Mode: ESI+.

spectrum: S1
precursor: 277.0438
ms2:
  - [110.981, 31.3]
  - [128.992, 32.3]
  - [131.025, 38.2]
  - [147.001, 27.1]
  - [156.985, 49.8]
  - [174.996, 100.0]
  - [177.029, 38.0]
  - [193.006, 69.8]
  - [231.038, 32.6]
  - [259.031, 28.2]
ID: Mass differences fit CH2O2 to 231.038. Eluted at 28 s.

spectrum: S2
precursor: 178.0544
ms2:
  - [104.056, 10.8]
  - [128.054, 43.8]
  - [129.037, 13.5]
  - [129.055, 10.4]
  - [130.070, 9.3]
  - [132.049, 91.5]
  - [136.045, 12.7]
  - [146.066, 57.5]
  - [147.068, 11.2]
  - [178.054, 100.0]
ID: Ion C6H12NO3S+, likely [M+H]+ of C6H11NO3S; structure open. Eluted at 180 s.

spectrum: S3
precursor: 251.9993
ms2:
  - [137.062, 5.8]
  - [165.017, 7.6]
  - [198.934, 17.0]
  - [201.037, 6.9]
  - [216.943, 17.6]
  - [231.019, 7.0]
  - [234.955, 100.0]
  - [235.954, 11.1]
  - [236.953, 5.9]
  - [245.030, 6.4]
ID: Reads as inorganic or metal-containing ion. (p = 0.80). Eluted at 121 s.

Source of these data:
Sample origin: Mus musculus
Instrument: impact
Sample: latitude and longitude as deposited: 32.84 N, 117.26 W; method: LC-MS C18 positive ESI, maXis Impact; health: Chagas disease (infected); material: feces; time: day 24 post-infection; infection phase: post; treatment: Trypanosoma cruzi infection (CL+Luc); extract: 50% methanol
